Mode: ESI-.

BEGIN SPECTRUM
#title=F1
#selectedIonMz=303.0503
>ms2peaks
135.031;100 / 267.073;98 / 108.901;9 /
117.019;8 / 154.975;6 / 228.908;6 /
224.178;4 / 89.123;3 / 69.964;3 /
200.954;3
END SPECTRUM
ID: Tentatively Inosine, O=c1nc[nH]c2c1ncn2C1OC(CO)C(O)C1O or a related isomer (C10H12N4O5, [M+Cl]-). RT 3.2 min. Energy setting: 35.
Peak assignments: 117.019 C4H5O4-; 135.031 C5H3N4O-; 154.975 C3H4ClO5-; 267.073 C10H11N4O5- (HCl lost)
Chance of each structure for C10H12N4O5 [M+Cl]-: Inosine, O=c1nc[nH]c2c1ncn2C1OC(CO)C(O)C1O: 30%; Allopurinol riboside, OCC1OC(n2ncc3c(O)ncnc32)C(O)C1O: 7%; 2-(hydroxymethyl)-5-(7H-purin-6-yloxy)oxolane-3,4-diol, OCC1OC(Oc2ncnc3nc[nH]c23)C(O)C1O: 3%; other: 60%

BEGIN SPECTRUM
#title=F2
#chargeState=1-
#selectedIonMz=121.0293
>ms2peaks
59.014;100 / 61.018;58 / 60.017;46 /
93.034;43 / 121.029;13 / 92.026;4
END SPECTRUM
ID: Likely formula C7H6O2 ([M-H]-, ion C7H5O2-). RT 3.2 min. Energy setting: 35.

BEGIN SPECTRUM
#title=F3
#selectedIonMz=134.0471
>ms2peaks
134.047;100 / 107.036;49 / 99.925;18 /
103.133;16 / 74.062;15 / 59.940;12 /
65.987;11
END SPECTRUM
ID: The ion is C5H4N5-. This scan alone may not settle the call. RT 3.2 min. Energy setting: 35.

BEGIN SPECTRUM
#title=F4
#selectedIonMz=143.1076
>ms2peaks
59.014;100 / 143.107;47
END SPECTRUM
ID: Likely formula C8H16O2 ([M-H]-, ion C8H15O2-). RT 3.2 min. Energy setting: 35.
Peak assignments: 59.014 C2H3O2- (C6H12 lost); 143.107 C8H15O2- (precursor)
Chance of each structure for C8H16O2 [M-H]-: Hexyl acetate, CCCCCCOC(C)=O: 25%; other: 75%

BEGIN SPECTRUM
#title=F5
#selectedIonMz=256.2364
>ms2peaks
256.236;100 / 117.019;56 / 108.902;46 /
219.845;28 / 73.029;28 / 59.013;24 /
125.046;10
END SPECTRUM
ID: The ion is C16H31O2-. The selected precursor is its M+1 isotope peak. RT 3.2 min. Energy setting: 35.

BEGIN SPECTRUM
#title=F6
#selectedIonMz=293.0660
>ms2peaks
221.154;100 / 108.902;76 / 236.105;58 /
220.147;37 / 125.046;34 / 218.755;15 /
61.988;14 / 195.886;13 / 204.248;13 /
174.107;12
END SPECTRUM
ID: The ion is C9H14ClN4O5-. Some main peaks are unassigned, so the spectrum may be mixed. RT 3.2 min. Energy setting: 35.

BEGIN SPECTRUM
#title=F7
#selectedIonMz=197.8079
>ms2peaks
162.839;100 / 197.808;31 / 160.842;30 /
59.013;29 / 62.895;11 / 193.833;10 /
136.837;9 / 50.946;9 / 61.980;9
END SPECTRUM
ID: Reads as inorganic or metal-containing ion. RT 3.2 min. Energy setting: 35.

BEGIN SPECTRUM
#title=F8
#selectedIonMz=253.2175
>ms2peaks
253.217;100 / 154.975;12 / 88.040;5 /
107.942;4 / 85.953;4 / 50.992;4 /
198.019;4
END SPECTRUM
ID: Ion formula probably C16H29O2-. RT 3.2 min. Energy setting: 35.

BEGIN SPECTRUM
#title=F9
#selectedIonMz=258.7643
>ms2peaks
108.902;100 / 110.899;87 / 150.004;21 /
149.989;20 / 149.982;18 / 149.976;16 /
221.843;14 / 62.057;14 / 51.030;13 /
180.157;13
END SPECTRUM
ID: Reads as inorganic or metal-containing ion. RT 3.2 min. Energy setting: 35.

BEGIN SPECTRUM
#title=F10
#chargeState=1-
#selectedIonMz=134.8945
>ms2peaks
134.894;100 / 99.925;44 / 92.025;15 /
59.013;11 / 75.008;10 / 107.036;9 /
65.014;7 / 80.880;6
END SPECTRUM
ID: Unassigned. RT 3.3 min. Energy setting: 35.

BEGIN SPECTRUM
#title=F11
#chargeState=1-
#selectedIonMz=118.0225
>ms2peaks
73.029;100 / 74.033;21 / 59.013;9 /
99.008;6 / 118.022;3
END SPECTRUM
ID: Ion formula probably C4H5O4-. The selected precursor is its M+1 isotope peak. RT 3.2 min. Energy setting: 35.

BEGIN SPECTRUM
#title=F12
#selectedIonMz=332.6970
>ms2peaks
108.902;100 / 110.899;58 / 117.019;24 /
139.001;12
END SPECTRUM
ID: Reads as inorganic or metal-containing ion. This scan alone may not settle the call. RT 3.3 min. Energy setting: 35.

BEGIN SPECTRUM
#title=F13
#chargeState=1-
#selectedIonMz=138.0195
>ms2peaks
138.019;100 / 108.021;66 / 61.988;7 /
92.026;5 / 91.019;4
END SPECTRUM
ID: The ion is C6H4NO3-. RT 3.3 min. Energy setting: 35.

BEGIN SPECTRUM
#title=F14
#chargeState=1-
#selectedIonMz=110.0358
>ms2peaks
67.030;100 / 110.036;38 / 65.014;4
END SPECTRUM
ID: Likely formula C4H5N3O ([M-H]-, ion C4H4N3O-). This scan alone may not settle the call. RT 3.3 min. Energy setting: 35.
Peak assignments: 67.030 C3H3N2- (HNCO lost); 110.036 C4H4N3O- (precursor)

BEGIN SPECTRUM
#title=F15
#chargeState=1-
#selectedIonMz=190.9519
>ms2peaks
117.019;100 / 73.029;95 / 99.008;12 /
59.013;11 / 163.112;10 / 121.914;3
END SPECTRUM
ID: No annotation. RT 3.2 min. Energy setting: 35.

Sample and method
Sample origin: Vibrio cholerae
Acquired on: Thermo Fusion Orbitrap
Method: hilic neg
Material: bacterial cells
Strain: N16961 background
Sample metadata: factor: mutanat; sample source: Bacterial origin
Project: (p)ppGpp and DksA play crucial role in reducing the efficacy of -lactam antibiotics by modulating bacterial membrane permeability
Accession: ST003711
